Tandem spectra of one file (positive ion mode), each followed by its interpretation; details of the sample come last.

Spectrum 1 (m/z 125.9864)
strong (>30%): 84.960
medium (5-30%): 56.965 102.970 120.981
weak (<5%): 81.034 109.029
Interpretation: Probably not a sample metabolite as such: calcium adduct ion, CaC3H4NO2+. RT 2.3 min.

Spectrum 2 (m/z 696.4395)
strong (>30%): 89.060 [C4H9O2+] 133.086 [C6H13O3+]
medium (5-30%): 87.044 [C4H7O2+] 177.112 [C8H17O4+]
weak (<5%): 131.070 [C6H11O3+] 175.098 221.140 447.350
Interpretation: Likely HO-PEG15-OH, OCCOCCOCCOCCOCCOCCOCCOCCOCCOCCOCCOCCOCCOCCOCCO (C30H62O16, [M+NH4]+). RT 2.3 min.
Chance of each structure for C30H62O16 [M+NH4]+: 0.89 HO-PEG15-OH, OCCOCCOCCOCCOCCOCCOCCOCCOCCOCCOCCOCCOCCOCCOCCO | 0.11 other

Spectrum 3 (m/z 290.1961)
strong (>30%): 80.948 99.081 [C6H11O+] 127.076 [C7H11O2+]
medium (5-30%): 64.978 84.960 88.952 97.065 [C6H9O+]
Interpretation: Tentative composition C14H28NO5+. This ion alone may not settle the call. RT 2.3 min.

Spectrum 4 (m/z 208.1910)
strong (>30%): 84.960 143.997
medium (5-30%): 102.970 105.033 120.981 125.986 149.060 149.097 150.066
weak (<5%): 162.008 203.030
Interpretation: Tentative composition C10H26NO3+. This spectrum alone may not be enough to confirm it. Some main peaks are unassigned, so the spectrum may be mixed. RT 2.2 min.

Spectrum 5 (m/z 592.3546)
strong (>30%): 87.044 [C4H7O2+] 89.060 [C4H9O2+] 117.055 [C5H9O3+] 133.086 [C6H13O3+]
medium (5-30%): 59.050 [C3H7O+] 103.076 [C5H11O2+] 131.071 [C6H11O3+] 161.081 [C7H13O4+] 177.112 [C8H17O4+]
weak (<5%): 73.029 73.065 107.070 113.060 117.091 147.102 175.096 [C8H15O4+] 221.139 447.348
Interpretation: Likely COC(=O)COCCOCCOCCOCCOCCOCCOCCOCCOCCOCCOCCO (C25H50O14, [M+NH4]+). RT 2.3 min.
Chance of each structure for C25H50O14 [M+NH4]+: 0.72 COC(=O)COCCOCCOCCOCCOCCOCCOCCOCCOCCOCCOCCO | 0.28 other

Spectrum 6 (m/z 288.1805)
strong (>30%): 72.081 [C4H10N+] 74.060 [C3H8NO+] 100.076 [C5H10NO+] 123.117 [C9H15+] 156.139 [C9H18NO+]
medium (5-30%): 56.050 [C3H6N+] 58.066 [C3H8N+] 81.070 [C6H9+] 115.039 [C5H7O3+] 288.181 [C14H26NO5+ precursor]
weak (<5%): 57.070 67.055 83.073 95.086 101.079 124.120 133.050 [C5H9O4+] 138.128 242.907
Interpretation: Likely COC(=O)CCC(=O)OC1CC(C)(C)N(O)C(C)(C)C1 (C14H25NO5, [M+H]+). RT 2.4 min.
Chance of each structure for C14H25NO5 [M+H]+: 0.73 COC(=O)CCC(=O)OC1CC(C)(C)N(O)C(C)(C)C1 | 0.27 other

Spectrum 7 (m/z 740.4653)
strong (>30%): 89.060 [C4H9O2+] 133.086 [C6H13O3+]
medium (5-30%): 87.044 [C4H7O2+] 177.112 [C8H17O4+]
weak (<5%): 73.065 131.070 [C6H11O3+] 175.097 221.139 447.348
Interpretation: Likely HO-PEG16-OH, OCCOCCOCCOCCOCCOCCOCCOCCOCCOCCOCCOCCOCCOCCOCCOCCO (C32H66O17, [M+NH4]+). RT 2.3 min.
Chance of each structure for C32H66O17 [M+NH4]+: 0.84 HO-PEG16-OH, OCCOCCOCCOCCOCCOCCOCCOCCOCCOCCOCCOCCOCCOCCOCCOCCO | 0.16 other

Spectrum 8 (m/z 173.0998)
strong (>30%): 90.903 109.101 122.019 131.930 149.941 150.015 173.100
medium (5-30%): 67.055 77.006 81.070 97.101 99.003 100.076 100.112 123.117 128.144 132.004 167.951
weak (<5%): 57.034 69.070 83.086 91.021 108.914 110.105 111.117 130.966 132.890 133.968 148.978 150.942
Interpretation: Tentative composition C9H17OS+. A better scan would help confirm this. Some main peaks are unassigned, so the spectrum may be mixed. RT 2.4 min.

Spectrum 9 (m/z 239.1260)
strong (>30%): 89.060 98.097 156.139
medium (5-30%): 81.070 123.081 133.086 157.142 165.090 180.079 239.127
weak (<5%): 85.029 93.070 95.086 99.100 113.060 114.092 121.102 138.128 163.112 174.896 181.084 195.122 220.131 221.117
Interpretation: Tentative composition C11H20NaO4+. A better scan would help confirm this. Some main peaks are unassigned, so the spectrum may be mixed. RT 2.4 min.

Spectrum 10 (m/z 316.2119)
strong (>30%): 123.117 [C9H15+]
medium (5-30%): 62.061 [C2H8NO+] 81.070 [C6H9+] 95.086 [C7H11+] 102.092 [C5H12NO+] 115.039 [C5H7O3+] 133.050 [C5H9O4+] 213.196 316.212 [C16H30NO5+ precursor]
weak (<5%): 57.070 67.055 124.120 196.170 [C12H22NO+]
Interpretation: Likely formula C16H29NO5 ([M+H]+, ion C16H30NO5+). RT 2.3 min.
Chance of each structure for C16H29NO5 [M+H]+: 0.16 COC(=O)CCC(=O)OC1CC(C)(C)N(CCO)C(C)(C)C1 (in silico) | 0.06 COC(=O)CCC(=O)OCCN1C(C)(C)CC(O)CC1(C)C | 0.78 other

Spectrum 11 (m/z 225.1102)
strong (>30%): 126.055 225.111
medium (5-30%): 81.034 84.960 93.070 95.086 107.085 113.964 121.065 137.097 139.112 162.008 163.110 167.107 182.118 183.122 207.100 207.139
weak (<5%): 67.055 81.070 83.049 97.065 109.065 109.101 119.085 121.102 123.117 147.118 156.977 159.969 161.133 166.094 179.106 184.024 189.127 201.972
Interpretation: Tentative composition C10H18NaO4+. This ion alone may not settle the call. RT 2.4 min.

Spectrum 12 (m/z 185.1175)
strong (>30%): 84.960 185.117 [C10H17O3+ precursor]
medium (5-30%): 57.070 [C4H9+] 67.055 [C5H7+] 69.070 [C5H9+] 71.050 [C4H7O+] 81.070 [C6H9+] 83.050 [C5H7O+] 83.086 [C6H11+] 87.081 [C5H11O+] 93.070 [C7H9+] 95.086 [C7H11+] 102.970 107.086 [C8H11+] 111.044 [C6H7O2+] 111.117 [C8H15+] 114.092 117.980 120.981 121.101 [C9H13+] 123.117 [C9H15+] 125.096 [C8H13O+] 125.987 139.112 [C9H15O+] 141.128 [C9H17O+] 143.997 157.123 [C9H17O2+] 162.008 167.107 [C10H15O2+]
weak (<5%): 55.055 57.034 [C3H5O+] 109.065 [C7H9O+] 111.081 [C7H11O+] 116.972 149.096 [C10H13O+] 163.002
Interpretation: Likely formula C10H16O3 ([M+H]+, ion C10H17O3+). RT 2.4 min.

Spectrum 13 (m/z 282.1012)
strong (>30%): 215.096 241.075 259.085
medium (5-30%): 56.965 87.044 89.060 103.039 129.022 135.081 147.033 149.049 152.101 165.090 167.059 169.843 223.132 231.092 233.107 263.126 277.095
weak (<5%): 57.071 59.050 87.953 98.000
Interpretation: Probably not a sample metabolite as such: calcium adduct ion, CaC12H20NO4+. RT 2.5 min.

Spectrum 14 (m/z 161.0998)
strong (>30%): 69.070 [C5H9+] 77.006 [C2H5OS+] 161.100 [C8H17OS+ precursor]
medium (5-30%): 57.070 [C4H9+] 62.990 [CH3OS+] 85.101 [C6H13+] 111.117 [C8H15+]
weak (<5%): 55.055 [C4H7+] 58.995 [C2H3S+] 67.055 73.011 84.960 91.021 [C3H7OS+] 109.101
Interpretation: Likely formula C8H16OS ([M+H]+, ion C8H17OS+). RT 2.3 min.
Chance of each structure for C8H16OS [M+H]+: 0.22 1-sulfinyloctane, CCCCCCCC=S=O | 0.04 3-butyl-1-oxido-2,3,4,5-tetrahydrothiophen-1-ium, CCCCC1CC[S+]([O-])C1 | 0.04 2,4,6-trimethylthiane 1-oxide, CC1CC(C)S(=O)C(C)C1 | 0.70 other

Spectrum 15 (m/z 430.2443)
strong (>30%): 216.124 [C10H18NO4+]
medium (5-30%): 81.070 [C6H9+] 84.081 [C5H10N+ tetrahydropyridinium (piperidine type)] 102.091 [C5H12NO+] 115.039 [C5H7O3+] 123.117 [C9H15+] 159.065 [C7H11O4+] 430.244 [C21H36NO8+ precursor]
weak (<5%): 89.060 [C4H9O2+] 99.044 [C5H7O2+] 133.086 176.092 [C7H14NO4+] 217.127 242.139 [C12H20NO4+]
Interpretation: Likely COC(=O)CCC(=O)OCCN1C(C)(C)CC(OC(=O)CCC(=O)OC)CC1(C)C (C21H35NO8, [M+H]+). RT 2.2 min.
Chance of each structure for C21H35NO8 [M+H]+: 0.78 COC(=O)CCC(=O)OCCN1C(C)(C)CC(OC(=O)CCC(=O)OC)CC1(C)C | 0.22 other

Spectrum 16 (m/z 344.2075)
strong (>30%): 69.034 [C4H5O+] 129.055 [C6H9O3+] 135.081 [C9H11O+] 165.076 [C6H13O5+]
medium (5-30%): 53.958 57.034 [C3H5O+] 80.948 82.945 83.049 [C5H7O+] 89.060 [C4H9O2+] 102.091 107.086 [C8H11+] 111.044 [C6H7O2+] 133.086 [C6H13O3+] 147.066 [C6H11O4+] 194.877 263.122 268.022 327.201
Interpretation: Tentative composition C17H30NO6+. RT 2.3 min.

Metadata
Source given for the study: environmental samples
Mass spectrometer: Q Exactive
Preparation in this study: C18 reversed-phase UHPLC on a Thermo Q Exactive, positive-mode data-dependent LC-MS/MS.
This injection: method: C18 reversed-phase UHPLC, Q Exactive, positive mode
Project: EMP 500 Metabolomics
